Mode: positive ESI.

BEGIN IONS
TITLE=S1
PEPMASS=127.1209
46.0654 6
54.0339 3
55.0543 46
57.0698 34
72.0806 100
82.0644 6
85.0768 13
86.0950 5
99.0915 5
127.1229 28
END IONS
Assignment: By mass alone: 82.0644 C5H8N+, 72.0806 C4H10N+, 57.0698 C4H9+, 46.0654 C2H8N+. Formula: undetermined. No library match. It comes off at 11.0 min.

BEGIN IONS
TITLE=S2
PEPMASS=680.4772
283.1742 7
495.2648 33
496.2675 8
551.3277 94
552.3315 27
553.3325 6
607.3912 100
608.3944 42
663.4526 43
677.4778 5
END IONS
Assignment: [M+NH4]+ of C42H63O4P, probably Tris(2,4-di-tert-butylphenyl)phosphate, CC(C)(C)c1ccc(OP(=O)(Oc2ccc(C(C)(C)C)cc2C(C)(C)C)Oc2ccc(C(C)(C)C)cc2C(C)(C)C)c(C(C)(C)C)c1. (p = 0.79). It comes off at 11.9 min.
Structure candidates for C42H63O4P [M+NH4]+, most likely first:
- Tris(2,4-di-tert-butylphenyl)phosphate, CC(C)(C)c1ccc(OP(=O)(Oc2ccc(C(C)(C)C)cc2C(C)(C)C)Oc2ccc(C(C)(C)C)cc2C(C)(C)C)c(C(C)(C)C)c1 (0.79)
- other (0.21)
Fragment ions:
- 495.2648 C30H40O4P+
- 551.3277 C34H48O4P+
- 607.3912 C38H56O4P+ (C4H11N lost)
- 663.4526 C42H64O4P+ (NH3 lost)

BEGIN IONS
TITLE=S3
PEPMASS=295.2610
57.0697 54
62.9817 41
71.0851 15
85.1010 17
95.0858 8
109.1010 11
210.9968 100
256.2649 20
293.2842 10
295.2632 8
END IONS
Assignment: By mass alone: 109.1010 C8H13+, 95.0858 C7H11+, 85.1010 C6H13+, 71.0851 C5H11+, 57.0697 C4H9+. Formula: undetermined. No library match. It comes off at 9.9 min.

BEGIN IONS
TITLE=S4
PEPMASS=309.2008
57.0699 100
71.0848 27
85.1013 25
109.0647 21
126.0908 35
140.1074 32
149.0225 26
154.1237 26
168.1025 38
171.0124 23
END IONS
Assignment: By mass alone: 140.1074 C8H14NO+, 85.1013 C6H13+, 71.0848 C5H11+, 57.0699 C4H9+. Formula: undetermined. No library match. It comes off at 9.3 min.

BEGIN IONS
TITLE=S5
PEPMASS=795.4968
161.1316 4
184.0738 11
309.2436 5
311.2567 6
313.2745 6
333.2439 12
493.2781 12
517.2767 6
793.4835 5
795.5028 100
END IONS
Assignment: By mass alone: 161.1316 C12H17+. Formula: undetermined. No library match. It comes off at 10.9 min.

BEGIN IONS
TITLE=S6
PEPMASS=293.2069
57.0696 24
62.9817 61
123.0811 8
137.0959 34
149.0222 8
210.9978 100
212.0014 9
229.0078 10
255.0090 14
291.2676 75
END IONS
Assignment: Ion formula C16H30NaO3+; adduct and structure open. Another ion of the same compound would help confirm this. Much of the strong signal is not assigned to this ion. It comes off at 8.7 min.

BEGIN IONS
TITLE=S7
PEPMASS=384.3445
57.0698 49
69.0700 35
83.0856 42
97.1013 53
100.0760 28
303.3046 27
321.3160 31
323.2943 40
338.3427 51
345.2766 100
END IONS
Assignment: C23H46NO3+; most likely C23H45NO3 as [M+H]+. No structure assigned. (p = 0.91). It comes off at 10.3 min.
Structure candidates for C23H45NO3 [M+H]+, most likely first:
- 23-amino-23-oxotricosanoic acid, NC(=O)CCCCCCCCCCCCCCCCCCCCCC(=O)O (0.14)
- other (0.86)
Fragment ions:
- 57.0698 C4H9+
- 69.0700 C5H9+
- 83.0856 C6H11+
- 97.1013 C7H13+
- 100.0760 C5H10NO+
- 303.3046 C22H39+ (CH7NO3 lost)
- 321.3160 C22H41O+ (CH5NO2 lost)
- 323.2943 C21H39O2+ (C2H7NO lost)
- 338.3427 C22H44NO+ (CH2O2 lost)

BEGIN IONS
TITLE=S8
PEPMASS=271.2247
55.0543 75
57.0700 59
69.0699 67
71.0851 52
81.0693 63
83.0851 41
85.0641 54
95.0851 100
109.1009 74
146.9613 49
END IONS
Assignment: C16H31O3+; most likely C16H30O3 as [M+H]+. No structure assigned. (p = 0.82). It comes off at 8.7 min.
Fragment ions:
- 55.0543 C4H7+
- 57.0700 C4H9+
- 69.0699 C5H9+
- 71.0851 C5H11+
- 81.0693 C6H9+
- 83.0851 C6H11+
- 85.0641 C5H9O+
- 95.0851 C7H11+
- 109.1009 C8H13+

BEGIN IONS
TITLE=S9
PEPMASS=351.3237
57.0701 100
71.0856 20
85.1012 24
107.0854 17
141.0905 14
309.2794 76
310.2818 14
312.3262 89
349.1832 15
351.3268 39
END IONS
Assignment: Mass differences fit C3H6 to 309.2794. By mass alone: 107.0854 C8H11+, 85.1012 C6H13+, 71.0856 C5H11+, 57.0701 C4H9+. Formula: undetermined. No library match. It comes off at 10.6 min.

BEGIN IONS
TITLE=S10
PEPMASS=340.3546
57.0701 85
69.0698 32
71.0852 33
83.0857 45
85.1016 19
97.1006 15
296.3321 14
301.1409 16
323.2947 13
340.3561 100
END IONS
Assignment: Ranked ion formulas (unconfirmed): C22H46NO+ (score 0.78, explains 76%). Top candidate: [M+H]+ of C22H45NO. If C22H46NO+: fragments: 296.3321 C20H42N+, 97.1006 C7H13+, 85.1016 C6H13+, 83.0857 C6H11+, 71.0852 C5H11+, 69.0698 C5H9+, 57.0701 C4H9+. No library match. It comes off at 11.0 min.

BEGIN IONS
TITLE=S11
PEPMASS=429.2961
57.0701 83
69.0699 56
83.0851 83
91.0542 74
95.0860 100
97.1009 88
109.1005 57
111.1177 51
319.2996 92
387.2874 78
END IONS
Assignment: Ion formula probably C27H41O4+. This spectrum alone may not be enough to confirm it. (p = 0.62). It comes off at 10.1 min.
Fragment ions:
- 57.0701 C4H9+
- 69.0699 C5H9+
- 83.0851 C6H11+
- 91.0542 C7H7+
- 95.0860 C7H11+
- 97.1009 C7H13+
- 109.1005 C8H13+
- 111.1177 C8H15+
- 387.2874 C25H39O3+ (C2H2O lost)

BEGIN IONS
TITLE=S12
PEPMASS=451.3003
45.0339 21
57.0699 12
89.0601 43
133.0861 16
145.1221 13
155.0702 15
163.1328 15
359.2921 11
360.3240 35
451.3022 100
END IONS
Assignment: C24H44NaO6+; most likely C24H44O6 as [M+Na]+. No structure assigned. A better scan would help confirm this. (p = 0.87). It comes off at 10.0 min.
Fragment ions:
- 45.0339 C2H5O+
- 57.0699 C4H9+
- 145.1221 C8H17O2+
- 155.0702 C8H11O3+
- 163.1328 C8H19O3+
- 359.2921 C22H40NaO2+ (C2H4O4 lost)

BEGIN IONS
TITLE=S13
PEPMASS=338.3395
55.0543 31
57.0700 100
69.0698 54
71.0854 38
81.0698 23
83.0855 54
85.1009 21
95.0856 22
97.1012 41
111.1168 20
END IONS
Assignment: Likely the lipid FA 22:1 amide (C22H43NO, [M+H]+). A better scan would help confirm this. (p = 0.86). It comes off at 10.6 min.
Fragment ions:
- 55.0543 C4H7+
- 57.0700 C4H9+
- 69.0698 C5H9+
- 71.0854 C5H11+
- 81.0698 C6H9+
- 83.0855 C6H11+
- 85.1009 C6H13+
- 95.0856 C7H11+
- 97.1012 C7H13+
- 111.1168 C8H15+

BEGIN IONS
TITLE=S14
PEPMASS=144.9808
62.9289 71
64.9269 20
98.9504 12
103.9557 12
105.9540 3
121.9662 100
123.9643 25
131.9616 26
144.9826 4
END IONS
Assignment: Likely inorganic or metal-containing ion. (p = 0.80). It comes off at 12.0 min.

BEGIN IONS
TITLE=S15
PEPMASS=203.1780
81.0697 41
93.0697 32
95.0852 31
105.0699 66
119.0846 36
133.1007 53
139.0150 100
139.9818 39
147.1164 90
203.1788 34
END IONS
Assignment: Ion formula C15H23+; adduct and structure open. (p = 1.00). It comes off at 8.6 min.
Fragment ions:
- 81.0697 C6H9+
- 93.0697 C7H9+
- 95.0852 C7H11+
- 105.0699 C8H9+ (C7H14 lost)
- 119.0846 C9H11+ (C6H12 lost)
- 133.1007 C10H13+ (C5H10 lost)
- 147.1164 C11H15+ (C4H8 lost)
- 203.1788 C15H23+ (precursor)

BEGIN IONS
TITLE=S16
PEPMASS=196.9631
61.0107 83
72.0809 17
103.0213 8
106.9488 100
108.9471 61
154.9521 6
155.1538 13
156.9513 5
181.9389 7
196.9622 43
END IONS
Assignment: Ion formula probably C5H10BrOS+. (p = 0.61). It comes off at 11.5 min.
Structure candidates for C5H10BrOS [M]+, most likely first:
- C[S+](C)CC(=O)CBr (in silico) (0.05)
- CC(Br)C(=O)[S+](C)C (in silico) (0.04)
- CC(=O)C(Br)[S+](C)C (in silico) (0.03)
- other (0.88)
Fragment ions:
- 61.0107 C2H5S+
- 103.0213 C4H7OS+ (CH3Br lost)
- 106.9488 C2H4Br+ (C3H6OS lost)
- 154.9521 C3H8BrS+ (C2H2O lost)
- 196.9622 C5H10BrOS+ (precursor)

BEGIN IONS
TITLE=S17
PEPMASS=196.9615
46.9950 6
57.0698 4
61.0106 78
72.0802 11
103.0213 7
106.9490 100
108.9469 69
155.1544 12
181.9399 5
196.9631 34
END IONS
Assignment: Ion formula probably C5H10BrOS+. (p = 0.61). It comes off at 12.1 min.
Structure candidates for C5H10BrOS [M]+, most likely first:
- C[S+](C)CC(=O)CBr (in silico) (0.05)
- CC(Br)C(=O)[S+](C)C (in silico) (0.04)
- CC(=O)C(Br)[S+](C)C (in silico) (0.03)
- other (0.88)
Fragment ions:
- 46.9950 CH3S+
- 57.0698 C4H9+
- 61.0106 C2H5S+
- 103.0213 C4H7OS+ (CH3Br lost)
- 106.9490 C2H4Br+ (C3H6OS lost)
- 196.9631 C5H10BrOS+ (precursor)

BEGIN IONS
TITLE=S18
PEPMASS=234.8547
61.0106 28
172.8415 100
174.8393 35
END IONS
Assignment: Likely inorganic or metal-containing ion. (p = 0.80). It comes off at 11.5 min.

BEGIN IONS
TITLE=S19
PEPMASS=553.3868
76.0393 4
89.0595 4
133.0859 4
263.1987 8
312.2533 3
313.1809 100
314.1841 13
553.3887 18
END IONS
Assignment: Ion formula probably C30H58NaO5S+. (p = 0.71). It comes off at 11.3 min.
Structure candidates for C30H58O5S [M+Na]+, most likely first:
- Didodecyl 3,3'-sulphinylbispropionate, CCCCCCCCCCCCOC(=O)CC[S+]([O-])CCC(=O)OCCCCCCCCCCCC (0.37)
- other (0.63)
Fragment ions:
- 263.1987 C15H28NaO2+
- 313.1809 C15H30NaO3S+
- 553.3887 C30H58NaO5S+ (precursor)

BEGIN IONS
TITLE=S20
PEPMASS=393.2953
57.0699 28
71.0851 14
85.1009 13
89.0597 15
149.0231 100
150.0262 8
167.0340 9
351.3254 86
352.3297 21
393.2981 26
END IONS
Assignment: Ion formula probably C22H42NaO4+. It comes off at 10.7 min.

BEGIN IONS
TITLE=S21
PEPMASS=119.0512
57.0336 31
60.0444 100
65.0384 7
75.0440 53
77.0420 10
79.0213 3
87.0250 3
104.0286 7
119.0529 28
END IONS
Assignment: Ion formula probably C5H11OS+. Much of the strong signal is not assigned to this ion. It comes off at 11.8 min.

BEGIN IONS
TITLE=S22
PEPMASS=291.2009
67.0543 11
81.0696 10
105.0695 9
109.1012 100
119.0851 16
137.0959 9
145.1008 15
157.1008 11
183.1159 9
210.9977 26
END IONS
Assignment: By mass alone: 81.0696 C6H9+, 67.0543 C5H7+. Formula: undetermined. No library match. It comes off at 9.9 min.

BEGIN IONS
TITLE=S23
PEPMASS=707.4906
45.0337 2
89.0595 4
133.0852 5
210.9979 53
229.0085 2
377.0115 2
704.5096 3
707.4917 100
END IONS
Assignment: By mass alone: 89.0595 C4H9O2+. Ranked ion formulas (unconfirmed): C36H72N2O9P+ (score 0.09, explains 79%). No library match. It comes off at 9.4 min.

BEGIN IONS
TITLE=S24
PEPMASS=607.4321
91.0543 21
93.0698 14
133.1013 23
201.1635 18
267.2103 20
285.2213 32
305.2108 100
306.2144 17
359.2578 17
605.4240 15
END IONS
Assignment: Ion formula probably C39H59O5+. It comes off at 10.6 min.
Fragment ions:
- 91.0543 C7H7+
- 93.0698 C7H9+
- 133.1013 C10H13+
- 201.1635 C15H21+
- 267.2103 C20H27+
- 285.2213 C20H29O+
- 305.2108 C19H29O3+
- 359.2578 C23H35O3+

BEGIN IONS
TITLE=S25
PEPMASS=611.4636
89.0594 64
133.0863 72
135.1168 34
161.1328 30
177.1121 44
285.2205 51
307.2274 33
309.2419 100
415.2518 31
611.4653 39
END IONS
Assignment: Ion formula probably C39H63O5+. (p = 0.58). It comes off at 10.9 min.
Fragment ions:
- 135.1168 C10H15+
- 161.1328 C12H17+
- 285.2205 C20H29O+
- 307.2274 C19H31O3+
- 309.2419 C19H33O3+
- 611.4653 C39H63O5+ (precursor)

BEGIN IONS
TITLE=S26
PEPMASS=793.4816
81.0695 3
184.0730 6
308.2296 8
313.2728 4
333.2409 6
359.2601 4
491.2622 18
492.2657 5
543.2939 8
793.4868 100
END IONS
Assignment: By mass alone: 81.0695 C6H9+. Formula: undetermined. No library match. It comes off at 10.7 min.

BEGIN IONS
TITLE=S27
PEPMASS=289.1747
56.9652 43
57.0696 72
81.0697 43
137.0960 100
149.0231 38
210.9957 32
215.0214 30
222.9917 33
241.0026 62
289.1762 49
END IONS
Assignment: C16H26NaO3+; most likely C16H26O3 as [M+Na]+. No structure assigned. It comes off at 8.6 min.

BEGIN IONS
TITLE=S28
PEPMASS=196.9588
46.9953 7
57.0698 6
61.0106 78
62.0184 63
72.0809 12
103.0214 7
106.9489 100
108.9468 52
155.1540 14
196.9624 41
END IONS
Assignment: Formula: undetermined. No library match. It comes off at 11.5 min.

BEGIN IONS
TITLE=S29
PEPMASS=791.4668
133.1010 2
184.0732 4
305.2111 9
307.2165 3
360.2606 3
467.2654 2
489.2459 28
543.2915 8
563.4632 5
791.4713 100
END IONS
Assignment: By mass alone: 133.1010 C10H13+. Formula: undetermined. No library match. It comes off at 10.6 min.

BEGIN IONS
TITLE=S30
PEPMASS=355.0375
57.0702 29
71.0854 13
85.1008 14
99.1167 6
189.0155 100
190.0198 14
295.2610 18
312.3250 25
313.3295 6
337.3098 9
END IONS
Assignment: Ion formula probably C16H12NaO8+. It comes off at 11.4 min.

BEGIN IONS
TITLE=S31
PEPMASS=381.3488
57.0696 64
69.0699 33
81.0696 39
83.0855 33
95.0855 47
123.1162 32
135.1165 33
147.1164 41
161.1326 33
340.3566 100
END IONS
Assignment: By mass alone: 161.1326 C12H17+, 147.1164 C11H15+, 135.1165 C10H15+, 123.1162 C9H15+, 95.0855 C7H11+, 83.0855 C6H11+, 81.0696 C6H9+, 69.0699 C5H9+, 57.0696 C4H9+. Formula: undetermined. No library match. It comes off at 11.2 min.

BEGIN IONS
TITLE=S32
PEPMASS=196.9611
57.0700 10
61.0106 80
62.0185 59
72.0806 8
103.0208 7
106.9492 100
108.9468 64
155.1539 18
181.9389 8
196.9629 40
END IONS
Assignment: Ion formula probably C5H10BrOS+. (p = 0.61). It comes off at 11.1 min.
Structure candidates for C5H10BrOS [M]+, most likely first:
- C[S+](C)CC(=O)CBr (in silico) (0.05)
- CC(Br)C(=O)[S+](C)C (in silico) (0.04)
- CC(=O)C(Br)[S+](C)C (in silico) (0.03)
- other (0.88)
Fragment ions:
- 57.0700 C4H9+
- 61.0106 C2H5S+
- 103.0208 C4H7OS+ (CH3Br lost)
- 106.9492 C2H4Br+ (C3H6OS lost)
- 196.9629 C5H10BrOS+ (precursor)

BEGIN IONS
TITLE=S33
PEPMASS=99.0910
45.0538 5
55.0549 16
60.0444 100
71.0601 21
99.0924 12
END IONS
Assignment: C5H11N2+; most likely C5H10N2 as [M+H]+. No structure assigned. Much of the strong signal is not assigned to this ion. It comes off at 11.9 min.

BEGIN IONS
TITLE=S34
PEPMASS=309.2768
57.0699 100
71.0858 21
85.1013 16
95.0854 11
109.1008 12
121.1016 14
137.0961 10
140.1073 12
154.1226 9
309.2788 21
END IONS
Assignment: C20H37O2+; most likely C20H36O2 as [M+H]+. No structure assigned. (p = 0.79). It comes off at 10.1 min.
Fragment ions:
- 57.0699 C4H9+
- 71.0858 C5H11+
- 85.1013 C6H13+
- 95.0854 C7H11+
- 109.1008 C8H13+
- 121.1016 C9H13+
- 137.0961 C9H13O+
- 309.2788 C20H37O2+ (precursor)

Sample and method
Organism: Taonia atomaria
Mass spectrometer: LCMS-qTOF
Preparation in this study: Algal surface extracted for 5 seconds with methanol; analysed by LC-qTOF mass spectrometry.
Material: algal surface extract
Extract: methanol, 5 s surface rinse
Project: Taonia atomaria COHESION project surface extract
